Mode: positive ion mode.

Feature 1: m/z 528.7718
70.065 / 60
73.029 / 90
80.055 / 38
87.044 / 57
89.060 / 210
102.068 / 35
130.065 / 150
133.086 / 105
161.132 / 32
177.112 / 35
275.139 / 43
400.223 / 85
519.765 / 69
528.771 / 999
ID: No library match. No confident formula. By mass alone: 161.132 C12H17+, 130.065 C9H8N+, 89.060 C4H9O2+, 87.044 C4H7O2+, 73.029 C3H5O2+, 70.065 C4H8N+. Observed at 2.3 min.

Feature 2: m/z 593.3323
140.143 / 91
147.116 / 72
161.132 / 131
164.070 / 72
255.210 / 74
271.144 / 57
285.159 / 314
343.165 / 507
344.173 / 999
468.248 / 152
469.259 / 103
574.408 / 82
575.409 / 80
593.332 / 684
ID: Likely formula C33H44N4O6 ([M+H]+, ion C33H45N4O6+). Observed at 2.2 min.
Candidates for C33H44N4O6 [M+H]+, with the chance of each: CCC1=C(C)C(CC2=NC(=Cc3[nH]c(CC4NC(=O)C(C)C4CC)c(C)c3CCC(=O)O)C(CCC(=O)O)=C2C)NC1=O (in silico) 17%; not listed 83%
Peaks: 140.143 C9H18N+; 161.132 C12H17+; 164.070 C9H10NO2+; 255.210 C19H27+; 271.144 C16H19N2O2+; 285.159 C17H21N2O2+; 343.165 C19H23N2O4+; 344.173 C19H24N2O4+•; 468.248 C26H34N3O5+; 469.259 C28H37O6+; 593.332 C33H45N4O6+ precursor

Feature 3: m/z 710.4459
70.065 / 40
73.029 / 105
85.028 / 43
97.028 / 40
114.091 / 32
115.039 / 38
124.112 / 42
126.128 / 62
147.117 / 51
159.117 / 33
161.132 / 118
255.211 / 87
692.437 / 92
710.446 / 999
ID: Tentatively CC1CCC2(NC1)OC1CC3C4CCC5CC(OC6OC(CO)C(OC7OCC(O)C(O)C7O)C(O)C6O)CCC5(C)C4CCC3(C)C1C2C or a related isomer (C38H63NO11, [M+H]+). Likely class: Steroids and steroid derivatives. Observed at 2.0 min.
Candidates for C38H63NO11 [M+H]+, with the chance of each: CC1CCC2(NC1)OC1CC3C4CCC5CC(OC6OC(CO)C(OC7OCC(O)C(O)C7O)C(O)C6O)CCC5(C)C4CCC3(C)C1C2C 18%; CC1CCC2(NC1)OC1CC3C4CCC5CC(OC6OC(CO)C(O)C(OC7OCC(O)C(O)C7O)C6O)CCC5(C)C4CCC3(C)C1C2C 4%; CC1CCC2(NC1)OC1CC3C4CCC5CC(OC6OC(COC7OCC(O)C(O)C7O)C(O)C(O)C6O)CCC5(C)C4CCC3(C)C1C2C 3%; not listed 75%
Peaks: 70.065 C4H8N+; 73.029 C3H5O2+; 85.028 C4H5O2+; 97.028 C5H5O2+; 114.091 C6H12NO+; 115.039 C5H7O3+; 124.112 C8H14N+; 126.128 C8H16N+; 159.117 C12H15+; 161.132 C12H17+; 255.211 C19H27+; 692.437 C38H62NO10+ (loss of H2O); 710.446 C38H64NO11+ precursor

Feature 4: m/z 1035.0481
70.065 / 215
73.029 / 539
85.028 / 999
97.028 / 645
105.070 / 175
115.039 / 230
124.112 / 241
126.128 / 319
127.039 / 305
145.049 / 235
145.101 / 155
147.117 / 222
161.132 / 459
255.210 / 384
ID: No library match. No confident formula. By mass alone: 161.132 C12H17+, 145.101 C11H13+, 145.049 C6H9O4+, 127.039 C6H7O3+, 126.128 C8H16N+, 124.112 C8H14N+, 115.039 C5H7O3+, 105.070 C8H9+, 97.028 C5H5O2+, 85.028 C4H5O2+, 73.029 C3H5O2+, 70.065 C4H8N+. Observed at 2.1 min.

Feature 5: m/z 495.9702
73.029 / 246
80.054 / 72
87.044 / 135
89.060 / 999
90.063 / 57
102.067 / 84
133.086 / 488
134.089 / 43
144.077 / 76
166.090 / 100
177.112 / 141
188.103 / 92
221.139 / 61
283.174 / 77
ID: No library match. No confident formula. By mass alone: 89.060 C4H9O2+, 87.044 C4H7O2+, 73.029 C3H5O2+. Observed at 2.3 min.

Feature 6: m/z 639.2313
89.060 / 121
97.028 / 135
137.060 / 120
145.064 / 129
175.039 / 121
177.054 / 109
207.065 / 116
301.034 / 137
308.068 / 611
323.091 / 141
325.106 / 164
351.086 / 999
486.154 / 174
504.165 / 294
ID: Likely formula C36H34N2O9 ([M+H]+, ion C36H35N2O9+). Observed at 2.2 min.
Candidates for C36H34N2O9 [M+H]+, with the chance of each: COc1cc(C2Oc3c(OC)cc(C=CC(=O)NC=Cc4ccc(O)cc4)cc3C2C(=O)NCC(O)c2ccc(O)cc2)ccc1O (in silico) 7%; COc1cc(C=C(Oc2ccc(C=CC(=O)NC=Cc3ccc(O)cc3)cc2OC)C(=O)NCC(O)c2ccc(O)cc2)ccc1O (in silico) 5%; not listed 88%
Peaks: 97.028 C5H5O2+; 137.060 C8H9O2+; 145.064 C10H9O+; 175.039 C10H7O3+; 177.054 C10H9O3+; 207.065 C11H11O4+; 301.034 C15H9O7+; 308.068 C18H12O5+•; 323.091 C19H15O5+; 325.106 C19H17O5+; 351.086 C20H15O6+; 486.154 C28H24NO7+; 504.165 C28H26NO8+

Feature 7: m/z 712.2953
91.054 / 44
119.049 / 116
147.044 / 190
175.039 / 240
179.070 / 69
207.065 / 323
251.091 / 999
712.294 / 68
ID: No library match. Candidate ion formulas, none certain: C37H46NO13+, score 0.42. Observed at 2.2 min.

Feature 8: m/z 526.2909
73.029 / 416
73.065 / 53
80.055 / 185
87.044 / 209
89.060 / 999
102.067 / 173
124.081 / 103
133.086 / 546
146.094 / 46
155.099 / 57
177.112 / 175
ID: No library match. No confident formula. By mass alone: 89.060 C4H9O2+, 87.044 C4H7O2+, 73.065 C4H9O+, 73.029 C3H5O2+. Observed at 2.3 min.

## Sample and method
The study covers: Homo sapiens, Solanum lycopersicum
Instrument: Q Exactive
Sample: method: C18-RTshift chromatography, positive mode, Q Exactive; group: mixture percent fecal 1_fecal 2_tomato_serum: 25_0_75_0; material: mixture of extracts; extract: 70/30 methanol/water, SPE
Study: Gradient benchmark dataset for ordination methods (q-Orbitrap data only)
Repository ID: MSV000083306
